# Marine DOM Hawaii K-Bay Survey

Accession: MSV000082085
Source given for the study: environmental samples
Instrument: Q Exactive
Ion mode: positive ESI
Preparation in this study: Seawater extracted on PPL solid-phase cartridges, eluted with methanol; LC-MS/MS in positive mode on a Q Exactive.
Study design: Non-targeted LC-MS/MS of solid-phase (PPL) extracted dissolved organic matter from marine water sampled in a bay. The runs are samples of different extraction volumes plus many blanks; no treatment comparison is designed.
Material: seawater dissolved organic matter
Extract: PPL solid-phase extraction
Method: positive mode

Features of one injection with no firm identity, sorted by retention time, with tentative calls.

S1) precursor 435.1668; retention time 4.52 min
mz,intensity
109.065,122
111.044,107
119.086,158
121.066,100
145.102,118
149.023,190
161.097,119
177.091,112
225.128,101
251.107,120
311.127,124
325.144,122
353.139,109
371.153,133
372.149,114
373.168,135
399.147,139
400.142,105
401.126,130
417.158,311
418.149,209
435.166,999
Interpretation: Low-mass fragments fit 145.102 C11H13+, 121.066 C8H9O+, 119.086 C9H11+.

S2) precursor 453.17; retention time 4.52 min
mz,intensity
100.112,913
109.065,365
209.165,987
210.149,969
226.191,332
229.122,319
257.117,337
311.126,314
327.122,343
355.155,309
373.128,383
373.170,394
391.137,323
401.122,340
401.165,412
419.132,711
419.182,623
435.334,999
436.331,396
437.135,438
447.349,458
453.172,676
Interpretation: Low-mass fragments fit 100.112 C6H14N+.

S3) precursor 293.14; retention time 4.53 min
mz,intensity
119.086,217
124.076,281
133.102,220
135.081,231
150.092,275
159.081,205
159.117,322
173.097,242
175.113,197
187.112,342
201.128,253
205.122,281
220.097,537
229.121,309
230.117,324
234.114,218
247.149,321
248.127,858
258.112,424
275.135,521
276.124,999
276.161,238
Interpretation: Low-mass fragments fit 159.117 C12H15+, 150.092 C9H12NO+, 133.102 C10H13+, 119.086 C9H11+.

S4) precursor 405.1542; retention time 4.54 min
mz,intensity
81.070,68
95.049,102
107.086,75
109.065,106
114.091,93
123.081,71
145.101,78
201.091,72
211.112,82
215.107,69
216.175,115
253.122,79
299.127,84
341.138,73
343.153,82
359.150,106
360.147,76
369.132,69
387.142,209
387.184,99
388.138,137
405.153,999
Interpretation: Low-mass fragments fit 145.101 C11H13+, 107.086 C8H11+, 81.070 C6H9+.

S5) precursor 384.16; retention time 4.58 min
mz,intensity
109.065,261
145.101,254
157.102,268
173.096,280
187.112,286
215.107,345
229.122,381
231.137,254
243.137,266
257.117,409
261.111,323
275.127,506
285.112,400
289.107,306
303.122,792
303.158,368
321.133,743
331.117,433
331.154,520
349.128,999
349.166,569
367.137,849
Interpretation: Reads as calcium adduct ion (CaC13H32N2O6S+). This scan alone may not settle the call.

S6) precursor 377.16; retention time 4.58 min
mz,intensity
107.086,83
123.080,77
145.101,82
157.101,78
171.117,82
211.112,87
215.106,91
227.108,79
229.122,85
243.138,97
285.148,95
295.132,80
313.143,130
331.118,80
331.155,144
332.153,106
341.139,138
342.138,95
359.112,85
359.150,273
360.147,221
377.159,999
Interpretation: Low-mass fragments fit 171.117 C13H15+, 157.101 C12H13+, 145.101 C11H13+, 107.086 C8H11+.

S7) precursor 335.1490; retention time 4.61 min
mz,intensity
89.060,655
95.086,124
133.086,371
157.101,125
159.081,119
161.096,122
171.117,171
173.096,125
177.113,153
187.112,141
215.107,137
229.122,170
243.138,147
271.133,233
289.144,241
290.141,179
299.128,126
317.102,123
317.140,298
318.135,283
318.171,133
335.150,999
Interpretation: Low-mass fragments fit 171.117 C13H15+, 157.101 C12H13+, 95.086 C7H11+, 89.060 C4H9O2+. Commonly read as 89.060 (polyethylene glycol unit), though other structures fit.

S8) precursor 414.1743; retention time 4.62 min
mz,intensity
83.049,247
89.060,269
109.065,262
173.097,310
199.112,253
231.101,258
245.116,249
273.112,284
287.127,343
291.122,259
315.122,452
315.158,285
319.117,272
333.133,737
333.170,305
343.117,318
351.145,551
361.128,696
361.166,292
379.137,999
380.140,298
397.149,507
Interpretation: Low-mass fragments fit 89.060 C4H9O2+. Commonly read as 89.060 (polyethylene glycol unit), though other structures fit.

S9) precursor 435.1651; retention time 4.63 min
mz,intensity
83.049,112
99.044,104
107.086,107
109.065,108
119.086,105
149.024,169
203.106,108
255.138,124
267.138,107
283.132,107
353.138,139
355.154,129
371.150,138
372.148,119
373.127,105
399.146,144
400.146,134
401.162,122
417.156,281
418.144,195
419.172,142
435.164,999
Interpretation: Low-mass fragments fit 119.086 C9H11+, 107.086 C8H11+.

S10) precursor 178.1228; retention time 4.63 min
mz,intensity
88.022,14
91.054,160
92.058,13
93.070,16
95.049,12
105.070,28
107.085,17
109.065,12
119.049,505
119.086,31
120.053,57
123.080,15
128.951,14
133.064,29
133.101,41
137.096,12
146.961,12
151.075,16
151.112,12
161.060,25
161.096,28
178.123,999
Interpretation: Low-mass fragments fit 133.101 C10H13+, 119.086 C9H11+, 105.070 C8H9+, 91.054 C7H7+. Commonly read as 91.054 (benzyl or tropylium), though other structures fit.

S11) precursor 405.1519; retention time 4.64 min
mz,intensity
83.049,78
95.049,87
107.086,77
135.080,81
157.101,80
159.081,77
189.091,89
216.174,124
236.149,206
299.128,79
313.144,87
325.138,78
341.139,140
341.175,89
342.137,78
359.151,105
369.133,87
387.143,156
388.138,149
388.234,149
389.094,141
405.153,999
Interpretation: Low-mass fragments fit 157.101 C12H13+, 107.086 C8H11+.

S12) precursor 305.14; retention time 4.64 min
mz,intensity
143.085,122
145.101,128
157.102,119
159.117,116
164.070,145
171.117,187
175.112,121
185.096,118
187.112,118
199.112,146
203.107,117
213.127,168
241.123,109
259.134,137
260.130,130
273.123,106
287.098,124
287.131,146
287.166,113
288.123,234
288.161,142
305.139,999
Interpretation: Low-mass fragments fit 171.117 C13H15+, 159.117 C12H15+, 157.102 C12H13+, 145.101 C11H13+, 143.085 C11H11+.

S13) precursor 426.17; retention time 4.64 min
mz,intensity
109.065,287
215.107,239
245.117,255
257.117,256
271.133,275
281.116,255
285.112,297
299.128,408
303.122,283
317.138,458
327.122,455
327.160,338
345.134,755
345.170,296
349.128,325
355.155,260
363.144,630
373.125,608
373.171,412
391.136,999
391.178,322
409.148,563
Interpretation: No confident match or formula.

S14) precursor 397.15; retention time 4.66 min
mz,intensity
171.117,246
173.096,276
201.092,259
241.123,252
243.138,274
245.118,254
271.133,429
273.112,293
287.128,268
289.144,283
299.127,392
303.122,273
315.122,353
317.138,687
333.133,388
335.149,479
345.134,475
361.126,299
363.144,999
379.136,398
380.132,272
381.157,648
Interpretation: Reads as metal adduct ion.

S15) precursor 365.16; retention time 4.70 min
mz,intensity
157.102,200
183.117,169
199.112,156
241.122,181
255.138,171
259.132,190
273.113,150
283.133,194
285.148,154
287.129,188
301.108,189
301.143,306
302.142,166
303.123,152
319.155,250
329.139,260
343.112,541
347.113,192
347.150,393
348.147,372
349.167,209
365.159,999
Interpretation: Low-mass fragments fit 157.102 C12H13+.

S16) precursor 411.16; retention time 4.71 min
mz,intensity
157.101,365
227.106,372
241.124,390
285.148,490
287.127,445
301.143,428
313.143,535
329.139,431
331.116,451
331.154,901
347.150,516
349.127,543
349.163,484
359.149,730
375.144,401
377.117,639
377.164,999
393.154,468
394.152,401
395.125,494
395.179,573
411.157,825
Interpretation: Reads as metal adduct ion.

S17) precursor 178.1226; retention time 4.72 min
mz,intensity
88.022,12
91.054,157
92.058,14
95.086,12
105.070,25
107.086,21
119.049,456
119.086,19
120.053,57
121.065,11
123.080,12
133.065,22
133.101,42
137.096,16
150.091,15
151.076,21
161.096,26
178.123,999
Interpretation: Low-mass fragments fit 133.101 C10H13+, 105.070 C8H9+, 91.054 C7H7+. Commonly read as 91.054 (benzyl or tropylium), though other structures fit.

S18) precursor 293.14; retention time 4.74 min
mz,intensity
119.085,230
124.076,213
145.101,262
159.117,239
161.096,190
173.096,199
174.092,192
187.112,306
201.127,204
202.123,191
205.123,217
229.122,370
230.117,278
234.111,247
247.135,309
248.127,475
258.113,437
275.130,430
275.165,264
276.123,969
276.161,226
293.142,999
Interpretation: Reads as calcium adduct ion (CaC13H23N3O2+).

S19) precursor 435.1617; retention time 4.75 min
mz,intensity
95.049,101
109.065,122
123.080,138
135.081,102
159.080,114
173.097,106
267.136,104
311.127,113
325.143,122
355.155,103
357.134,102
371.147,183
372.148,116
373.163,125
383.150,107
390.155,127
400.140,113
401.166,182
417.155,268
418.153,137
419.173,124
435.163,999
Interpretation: Unassigned.

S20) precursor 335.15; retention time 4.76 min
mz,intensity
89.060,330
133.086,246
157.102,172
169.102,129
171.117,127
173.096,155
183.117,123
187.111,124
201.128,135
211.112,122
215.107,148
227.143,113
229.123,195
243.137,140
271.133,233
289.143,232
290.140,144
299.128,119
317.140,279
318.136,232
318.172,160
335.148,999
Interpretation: Low-mass fragments fit 169.102 C13H13+, 157.102 C12H13+, 89.060 C4H9O2+. Commonly read as 89.060 (polyethylene glycol unit), though other structures fit.

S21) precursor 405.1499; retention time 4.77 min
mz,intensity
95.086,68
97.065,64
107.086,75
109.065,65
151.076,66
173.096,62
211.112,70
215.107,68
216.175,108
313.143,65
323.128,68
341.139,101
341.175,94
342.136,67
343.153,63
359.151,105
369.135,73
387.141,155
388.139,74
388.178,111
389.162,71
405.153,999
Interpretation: Low-mass fragments fit 107.086 C8H11+, 95.086 C7H11+.

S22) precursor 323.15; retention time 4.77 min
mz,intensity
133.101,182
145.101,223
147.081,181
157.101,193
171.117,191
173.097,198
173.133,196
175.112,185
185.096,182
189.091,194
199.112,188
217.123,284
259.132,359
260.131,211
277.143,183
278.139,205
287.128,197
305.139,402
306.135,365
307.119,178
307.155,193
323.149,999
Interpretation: Reads as calcium adduct ion (CaC14H28O4Na+).
